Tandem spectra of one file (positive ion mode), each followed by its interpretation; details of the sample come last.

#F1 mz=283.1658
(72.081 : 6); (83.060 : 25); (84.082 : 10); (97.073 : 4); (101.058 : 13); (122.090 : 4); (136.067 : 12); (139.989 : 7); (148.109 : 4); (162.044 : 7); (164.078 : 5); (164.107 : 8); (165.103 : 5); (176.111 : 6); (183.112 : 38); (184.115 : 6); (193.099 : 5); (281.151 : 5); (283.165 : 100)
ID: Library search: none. No formula scored well. Small ions: 164.107 C10H14NO+, 84.082 C5H10N+, 83.060 C4H7N2+, 72.081 C4H10N+. RT = 73 s

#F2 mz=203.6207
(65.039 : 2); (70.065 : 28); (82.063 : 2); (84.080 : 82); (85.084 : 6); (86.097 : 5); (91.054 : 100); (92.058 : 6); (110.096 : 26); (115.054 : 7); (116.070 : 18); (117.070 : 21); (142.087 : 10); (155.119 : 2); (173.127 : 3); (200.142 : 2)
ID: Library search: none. No formula scored well. RT = 137 s

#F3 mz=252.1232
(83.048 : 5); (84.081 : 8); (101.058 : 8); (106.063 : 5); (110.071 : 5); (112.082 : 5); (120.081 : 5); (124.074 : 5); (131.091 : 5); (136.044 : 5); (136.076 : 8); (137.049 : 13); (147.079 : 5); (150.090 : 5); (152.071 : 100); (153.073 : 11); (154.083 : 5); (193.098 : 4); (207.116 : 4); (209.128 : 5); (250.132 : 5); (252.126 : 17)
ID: Ion C13H18NO4+, likely [M+H]+ of C13H17NO4; structure open. Confidence 0.82. RT = 40 s.
Assigned peaks: m/z 83.048 C5H7O+; m/z 84.081 C5H10N+; m/z 120.081 C8H10N+; m/z 136.076 C8H10NO+; m/z 152.071 C8H10NO2+

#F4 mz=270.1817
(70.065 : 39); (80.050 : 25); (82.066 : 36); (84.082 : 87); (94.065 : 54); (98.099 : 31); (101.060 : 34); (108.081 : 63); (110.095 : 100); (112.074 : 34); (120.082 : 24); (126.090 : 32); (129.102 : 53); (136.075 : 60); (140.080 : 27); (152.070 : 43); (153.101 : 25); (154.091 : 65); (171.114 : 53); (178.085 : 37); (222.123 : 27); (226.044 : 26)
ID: Best ion formula, uncertain: C13H24N3O3+. This ion alone may not settle the call. Confidence 0.69. RT = 141 s.
Assigned peaks: m/z 70.065 C4H8N+; m/z 80.050 C5H6N+; m/z 82.066 C5H8N+; m/z 94.065 C6H8N+; m/z 101.060 C5H9O2+; m/z 108.081 C7H10N+; m/z 126.090 C7H12NO+; m/z 129.102 C6H13N2O+; m/z 136.075 C8H10NO+; m/z 152.070 C8H10NO2+; m/z 153.101 C8H13N2O+; m/z 222.123 C11H16N3O2+

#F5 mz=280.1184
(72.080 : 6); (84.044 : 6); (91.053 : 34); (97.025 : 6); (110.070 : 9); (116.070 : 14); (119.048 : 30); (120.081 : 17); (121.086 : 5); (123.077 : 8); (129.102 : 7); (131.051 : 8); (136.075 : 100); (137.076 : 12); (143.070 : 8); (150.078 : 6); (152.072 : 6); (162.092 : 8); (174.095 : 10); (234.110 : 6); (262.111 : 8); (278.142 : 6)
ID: Ion C14H18NO5+, likely [M+H]+ of C14H17NO5; structure open. Class: Carboxylic acids and derivatives. This scan alone may not settle the call. Confidence 0.74. RT = 39 s.
Assigned peaks: m/z 72.080 C4H10N+; m/z 84.044 C4H6NO+; m/z 116.070 C5H10NO2+; m/z 119.048 C8H7O+; m/z 120.081 C8H10N+; m/z 136.075 C8H10NO+; m/z 143.070 C7H11O3+

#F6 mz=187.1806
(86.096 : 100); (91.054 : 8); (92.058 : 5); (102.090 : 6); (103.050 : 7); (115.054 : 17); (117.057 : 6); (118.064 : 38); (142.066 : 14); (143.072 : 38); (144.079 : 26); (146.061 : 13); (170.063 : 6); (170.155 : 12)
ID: Ion C10H23N2O+, likely [M+H]+ of C10H22N2O; structure open. Some main peaks are unassigned, so the spectrum may be mixed. RT = 66 s

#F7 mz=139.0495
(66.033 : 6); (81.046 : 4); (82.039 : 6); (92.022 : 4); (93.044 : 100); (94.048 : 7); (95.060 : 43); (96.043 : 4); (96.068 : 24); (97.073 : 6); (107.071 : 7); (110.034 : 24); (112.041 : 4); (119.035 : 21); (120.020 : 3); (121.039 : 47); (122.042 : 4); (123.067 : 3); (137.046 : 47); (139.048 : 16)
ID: Likely Urocanic acid, O=C(O)C=Cc1cnc[nH]1 (C6H6N2O2, [M+H]+). Class: Azoles. Confidence 0.82. RT = 16 s.
Assigned peaks: m/z 66.033 C4H4N+; m/z 93.044 C5H5N2+; m/z 95.060 C5H7N2+; m/z 121.039 C6H5N2O+
Candidates for C6H6N2O2 [M+H]+, with the chance of each: Urocanic acid, O=C(O)C=Cc1cnc[nH]1 82%; 2-(1H-pyrimidin-6-ylidene)acetic acid, O=C(O)C=C1C=CN=CN1 6%; something else 12%

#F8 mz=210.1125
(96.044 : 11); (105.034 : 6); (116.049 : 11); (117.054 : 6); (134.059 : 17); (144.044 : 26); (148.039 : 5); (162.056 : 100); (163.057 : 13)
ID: Best ion formula, uncertain: C11H16NO3+. This ion alone may not settle the call. RT = 103 s

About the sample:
Organism or sample type: Homo sapiens
Acquired on: maXis
Preparation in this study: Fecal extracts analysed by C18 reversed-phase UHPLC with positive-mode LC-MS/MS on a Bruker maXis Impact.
This injection: method: C18 RP-UHPLC, positive mode, Bruker maXis Impact; time: baseline; material: feces; treatment: baseline before ketone supplementation
Data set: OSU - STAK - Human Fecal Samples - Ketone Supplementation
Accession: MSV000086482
